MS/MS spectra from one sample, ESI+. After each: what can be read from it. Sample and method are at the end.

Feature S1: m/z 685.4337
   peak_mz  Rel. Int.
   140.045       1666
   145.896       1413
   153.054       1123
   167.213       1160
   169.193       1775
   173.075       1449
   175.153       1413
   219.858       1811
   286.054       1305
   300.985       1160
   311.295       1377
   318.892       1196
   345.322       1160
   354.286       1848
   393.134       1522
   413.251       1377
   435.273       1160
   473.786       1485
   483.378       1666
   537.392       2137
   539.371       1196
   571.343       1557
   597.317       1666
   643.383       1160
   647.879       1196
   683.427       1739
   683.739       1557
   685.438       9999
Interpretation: Ion formula probably C42H63NaO4P+. This ion alone may not settle the call. It comes off at 437 s.

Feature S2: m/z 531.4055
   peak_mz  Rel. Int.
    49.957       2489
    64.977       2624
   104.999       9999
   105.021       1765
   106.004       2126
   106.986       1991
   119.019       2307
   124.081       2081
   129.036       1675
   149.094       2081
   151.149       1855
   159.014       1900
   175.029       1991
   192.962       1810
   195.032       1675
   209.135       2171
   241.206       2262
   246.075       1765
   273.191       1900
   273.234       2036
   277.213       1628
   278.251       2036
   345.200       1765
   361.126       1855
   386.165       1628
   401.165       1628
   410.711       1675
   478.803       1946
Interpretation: Ion formula probably C30H59O5S+. A better scan would help confirm this. Some main peaks are unassigned, so the spectrum may be mixed. It comes off at 416 s.

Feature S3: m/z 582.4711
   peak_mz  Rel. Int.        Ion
   102.090       2055 C5H12NO+
   123.116       2805   C9H15+
   124.121       1472
   133.053       2444
   135.000       1444
   158.111       1000
   165.087       1417
   184.886       1389
   191.047       1111
   221.011       1222
   255.159       1222 C14H23O4+
   285.199        972
   299.206       1278
   311.291       6806 C20H39O2+
   312.300       1222
   340.270        944
   368.350       9999 C23H46NO2+
   369.355       6000
   373.108       1417
   386.035       1528
   390.176        944
   394.361       1555
   419.196        944
   442.277        972
   545.411       1611
   566.486       1000
   572.662        944
   579.435        944
Interpretation: Ion formula probably C34H64NO6+. A better scan would help confirm this. Estimated probability 0.89. It comes off at 411 s.

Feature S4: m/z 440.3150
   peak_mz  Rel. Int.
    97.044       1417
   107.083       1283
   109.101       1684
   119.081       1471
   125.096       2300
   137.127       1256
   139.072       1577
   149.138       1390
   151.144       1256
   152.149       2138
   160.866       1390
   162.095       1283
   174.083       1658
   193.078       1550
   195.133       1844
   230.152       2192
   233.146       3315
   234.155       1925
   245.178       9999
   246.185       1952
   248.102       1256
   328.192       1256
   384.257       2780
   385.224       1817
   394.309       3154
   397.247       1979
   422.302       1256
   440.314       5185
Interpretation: Ion formula probably C28H42NO3+. It comes off at 440 s.

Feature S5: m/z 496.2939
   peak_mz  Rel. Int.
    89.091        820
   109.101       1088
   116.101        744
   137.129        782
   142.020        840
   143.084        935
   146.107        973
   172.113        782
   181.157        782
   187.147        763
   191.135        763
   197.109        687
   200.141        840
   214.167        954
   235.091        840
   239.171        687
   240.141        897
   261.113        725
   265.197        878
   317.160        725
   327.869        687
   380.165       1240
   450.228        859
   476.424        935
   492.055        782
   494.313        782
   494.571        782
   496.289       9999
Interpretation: Ion formula probably C28H44NNaO3P+. This ion alone may not settle the call. It comes off at 445 s.

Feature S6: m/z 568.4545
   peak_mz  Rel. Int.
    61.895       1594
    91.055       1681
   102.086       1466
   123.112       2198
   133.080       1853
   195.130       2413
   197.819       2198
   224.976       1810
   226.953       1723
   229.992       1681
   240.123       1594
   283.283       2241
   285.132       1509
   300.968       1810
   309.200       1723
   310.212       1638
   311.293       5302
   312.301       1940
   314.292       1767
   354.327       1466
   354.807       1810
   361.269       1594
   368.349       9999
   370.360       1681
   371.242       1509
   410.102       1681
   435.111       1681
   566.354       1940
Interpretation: Ion formula probably C33H62NO6+. A better scan would help confirm this. It comes off at 395 s.

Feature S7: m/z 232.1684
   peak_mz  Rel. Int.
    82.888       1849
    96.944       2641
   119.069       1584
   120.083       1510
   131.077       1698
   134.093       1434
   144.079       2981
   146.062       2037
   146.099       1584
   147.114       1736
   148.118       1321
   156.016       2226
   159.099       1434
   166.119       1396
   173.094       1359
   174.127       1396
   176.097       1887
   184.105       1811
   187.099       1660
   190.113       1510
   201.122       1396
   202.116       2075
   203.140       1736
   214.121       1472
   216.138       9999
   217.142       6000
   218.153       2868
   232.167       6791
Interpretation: Ion formula probably C15H22NO+. A better scan would help confirm this. Some main peaks are unassigned, so the spectrum may be mixed. It comes off at 383 s.

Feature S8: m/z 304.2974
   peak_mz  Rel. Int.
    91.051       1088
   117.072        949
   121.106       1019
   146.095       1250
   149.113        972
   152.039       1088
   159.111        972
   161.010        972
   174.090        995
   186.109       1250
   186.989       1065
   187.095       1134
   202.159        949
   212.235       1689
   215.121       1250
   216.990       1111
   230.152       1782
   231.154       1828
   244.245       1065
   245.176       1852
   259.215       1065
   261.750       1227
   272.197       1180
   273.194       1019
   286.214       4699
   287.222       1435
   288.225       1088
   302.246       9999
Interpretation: Ion formula probably C21H38N+. A better scan would help confirm this. Some main peaks are unassigned, so the spectrum may be mixed. It comes off at 452 s.

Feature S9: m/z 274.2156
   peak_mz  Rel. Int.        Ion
    52.968        517
    64.971        446
    84.980        446
   106.064        507   C7H8N+
   132.036        436
   132.080        456  C9H10N+
   134.093        436
   158.971        416
   164.129        649
   170.977        477
   174.096        984
   174.127        487 C12H16N+
   185.120        598
   189.118        608
   190.155        487
   214.116        487
   216.136        497 C14H18NO+
   219.133        649
   225.015        426
   228.129        811
   242.154        740
   243.160        730
   244.166       2607
   245.174        771
   258.183       9149 C17H24NO+
   259.190       4816
   261.200        608
   274.215       9999 C18H28NO+ (precursor)
Interpretation: Likely formula C18H27NO ([M+H]+, ion C18H28NO+). A better scan would help confirm this. Estimated probability 0.82. It comes off at 425 s.
Ranked candidates for C18H27NO [M+H]+: 5,7-ditert-butyl-2-propan-2-yl-1,3-benzoxazole, CC(C)c1nc2cc(C(C)(C)C)cc(C(C)(C)C)c2o1: 0.25; CC(C)(C)c1cc(C2=NCCC2)cc(C(C)(C)C)c1O (in silico): 0.12; 4,7-ditert-butyl-5-propan-2-ylfuro[2,3-c]pyridine, CC(C)c1nc(C(C)(C)C)c2occc2c1C(C)(C)C: 0.03; other: 0.60

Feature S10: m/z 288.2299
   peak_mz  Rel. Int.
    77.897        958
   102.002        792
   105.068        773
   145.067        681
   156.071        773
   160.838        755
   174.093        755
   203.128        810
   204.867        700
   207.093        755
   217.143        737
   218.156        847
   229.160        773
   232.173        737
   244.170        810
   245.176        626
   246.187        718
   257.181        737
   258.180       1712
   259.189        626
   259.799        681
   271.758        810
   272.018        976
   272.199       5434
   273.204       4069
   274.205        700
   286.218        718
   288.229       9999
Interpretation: Ion formula probably C19H30NO+. A better scan would help confirm this. It comes off at 438 s.

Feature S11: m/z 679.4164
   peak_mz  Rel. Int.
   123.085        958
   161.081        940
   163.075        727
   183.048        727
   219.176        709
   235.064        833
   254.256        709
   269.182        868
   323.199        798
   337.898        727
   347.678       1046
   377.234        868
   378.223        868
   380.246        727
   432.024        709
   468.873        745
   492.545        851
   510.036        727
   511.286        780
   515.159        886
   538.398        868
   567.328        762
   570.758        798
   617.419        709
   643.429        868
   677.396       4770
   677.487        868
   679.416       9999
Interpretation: Ion formula probably C39H60NaO8+. This ion alone may not settle the call. It comes off at 420 s.

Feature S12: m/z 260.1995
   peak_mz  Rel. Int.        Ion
    74.948        549
    93.009        587
   103.931        549
   106.039        454
   116.026        578
   133.085        814
   162.111        454
   171.003        445
   175.140        417
   185.116        776
   189.115       1146
   203.125        701
   204.131        417
   216.139        464 C14H18NO+
   217.146        521
   224.099        426
   228.136       1032
   229.146        776
   230.151       1686 C15H20NO+
   231.155       1439
   235.112        956
   241.745        454
   243.996        540
   244.037        474
   244.168       9999 C16H22NO+
   245.173       3911
   246.177        767
   260.200       5190 C17H26NO+ (precursor)
Interpretation: Ion formula probably C17H26NO+. A better scan would help confirm this. Estimated probability 0.65. It comes off at 408 s.

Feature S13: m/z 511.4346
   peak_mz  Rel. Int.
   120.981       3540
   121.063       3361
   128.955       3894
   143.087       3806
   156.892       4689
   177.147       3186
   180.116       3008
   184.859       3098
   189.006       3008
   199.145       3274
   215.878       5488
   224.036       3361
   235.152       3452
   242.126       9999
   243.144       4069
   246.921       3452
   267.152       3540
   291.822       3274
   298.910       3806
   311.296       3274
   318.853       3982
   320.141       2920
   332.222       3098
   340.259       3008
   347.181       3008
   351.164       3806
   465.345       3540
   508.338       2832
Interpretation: Ion formula probably C32H55N4O+. A better scan would help confirm this. Some main peaks are unassigned, so the spectrum may be mixed. It comes off at 403 s.

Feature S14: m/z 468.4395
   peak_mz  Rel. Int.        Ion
    97.062        598
   102.091       1870 C5H12NO+
   104.095        686
   110.103        573
   123.114        723
   128.104        997
   133.046        611
   138.133        586
   138.953        686
   152.154        661
   200.944        636
   206.873        586
   284.964        611
   307.355        735
   308.860        698
   310.317        823
   311.292       9799 C20H39O2+
   312.294       4201
   313.231        573
   328.320       2319 C20H42NO2+
   329.321       1197
   336.798        586
   356.165        636
   368.349       9999 C23H46NO2+
   369.354       5288  C27H45+
   370.969        648
   386.720        598
   468.437       3354 C29H58NO3+ (precursor)
Interpretation: [M+H]+ of C29H57NO3; probably CCCCCCCCCCCCCCCCCC(=O)OCCN1C(C)(C)CC(O)CC1(C)C or a near isomer. Class: Fatty Acyls. A better scan would help confirm this. Estimated probability 0.71. It comes off at 383 s.
Ranked candidates for C29H57NO3 [M+H]+: CCCCCCCCCCCCCCCCCC(=O)OCCN1C(C)(C)CC(O)CC1(C)C: 0.71; other: 0.29

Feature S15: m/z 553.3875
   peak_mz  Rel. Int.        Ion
    95.010        965 C3H4NaO2+
   107.962        800
   119.084        823
   157.054        965
   179.121       1247
   216.979        988
   261.148        941
   269.120        870
   312.165       1012
   313.176       9999
   314.183       3718
   315.173        988
   317.167       1059
   329.243        941
   333.123        917
   345.307       1129
   353.896        870
   419.196       1106
   453.533       1012
   469.960        965
   511.372        823 C31H52NaO4+
   511.403        965
   513.277        847
   516.986        941
   530.184        800
   551.351       1694
   551.397        941
   553.386        800 C33H54NaO5+ (precursor)
Interpretation: [M+Na]+ of C33H54O5; a weak lead is vitamin e succinate, Cc1c(C)c2c(c(C)c1OC(=O)CCC(=O)O)CCC(C)(CCCC(C)CCCC(C)CCCC(C)C)O2 or something close to it. Estimated probability 0.57. It comes off at 421 s.
Ranked candidates for C33H54O5 [M+Na]+: vitamin e succinate, Cc1c(C)c2c(c(C)c1OC(=O)CCC(=O)O)CCC(C)(CCCC(C)CCCC(C)CCCC(C)C)O2: 0.57; other: 0.43

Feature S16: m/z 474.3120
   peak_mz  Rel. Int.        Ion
   105.076        564
   128.045        391
   147.113        701
   156.118        437
   161.126        419
   165.153        391
   174.033       1410
   203.188        482
   206.887        410
   235.207        419
   249.012        519
   250.062       9999
   251.062       1219
   264.967        437
   266.156        655
   272.080        510
   278.128        400
   301.016        446
   306.124       6860 C16H21NO3P+
   307.125        719
   357.997        400
   362.185       7450 C20H29NO3P+
   363.192       2357
   365.203        419
   418.251        619 C24H37NO3P+
   419.245        673
   471.362        892
   472.370       1101
Interpretation: Ion formula probably C28H45NO3P+. A better scan would help confirm this. Estimated probability 0.77. It comes off at 444 s.
Ranked candidates for C28H44NO3P [M+H]+: CC(C)(C)c1ccc(OP(N)(=O)Oc2ccc(C(C)(C)C)cc2C(C)(C)C)c(C(C)(C)C)c1 (in silico): 0.11; other: 0.89

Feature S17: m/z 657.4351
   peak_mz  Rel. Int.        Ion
   101.053       2768
   107.048       3440   C7H7O+
   122.067       1399
   147.086       1487
   149.061       4052  C9H9O2+
   160.082       1428
   163.111       4636 C11H15O+
   164.114       1982
   177.123       1545
   195.931       1341
   201.919       1312
   219.170       5278
   220.172       2944
   241.055       1691
   259.167       6557 C17H23O2+
   260.169       2624
   267.121       9999 C14H19O5+
   268.121       3322
   321.061       1428 C15H13O8+
   323.182       7201
   324.190       3091
   415.174       1575 C23H27O7+
   457.300       1283
   471.237       1283 C27H35O7+
   527.286       2362
   528.311       1604
   553.389       1457 C35H53O5+
   583.366       1632 C35H51O7+
Interpretation: Ion formula probably C39H61O8+. A better scan would help confirm this. Estimated probability 0.73. It comes off at 420 s.
Ranked candidates for C39H60O8 [M+H]+: CC(C)(C)c1cc(CCC(=O)OCC(CO)(CO)COC(=O)CCc2cc(C(C)(C)C)c(O)c(C(C)(C)C)c2)cc(C(C)(C)C)c1O: 0.24; CC(C)(C)c1cc(CCC(=O)OCC(C)(COC(=O)CCc2cc(C(C)(C)C)c(O)c(C(C)(C)C)c2)C(O)O)cc(C(C)(C)C)c1O: 0.11; CC(C)(C)c1cc(CCC(=O)OCOCCCOCOC(=O)CCc2cc(C(C)(C)C)c(O)c(C(C)(C)C)c2)cc(C(C)(C)C)c1O: 0.03; other: 0.62

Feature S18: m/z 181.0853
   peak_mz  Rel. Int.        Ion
    59.933       1766
    68.921       1484
   106.844        848
   106.885        918
   107.048       9999   C7H7O+
   107.100       1131
   107.135       1307
   107.857        707
   108.050       2473
   145.987       1520
Interpretation: Ion formula probably C10H13O3+. Estimated probability 0.52. It comes off at 376 s.

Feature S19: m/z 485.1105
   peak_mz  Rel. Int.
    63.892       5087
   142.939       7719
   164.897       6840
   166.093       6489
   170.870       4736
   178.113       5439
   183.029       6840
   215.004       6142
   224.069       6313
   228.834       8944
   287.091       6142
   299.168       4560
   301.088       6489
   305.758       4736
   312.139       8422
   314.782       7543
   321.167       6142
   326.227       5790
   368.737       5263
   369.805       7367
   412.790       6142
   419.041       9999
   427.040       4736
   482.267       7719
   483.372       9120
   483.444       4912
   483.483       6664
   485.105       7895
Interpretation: Ion formula probably C23H21F3N2NaO3S+. This ion alone may not settle the call. Some main peaks are unassigned, so the spectrum may be mixed. It comes off at 404 s.

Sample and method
MS platform: maXis
Sample metadata: dose: 10 µM; extract: methanol; run type: standard
Project: NIH Pharmacologically Active Library
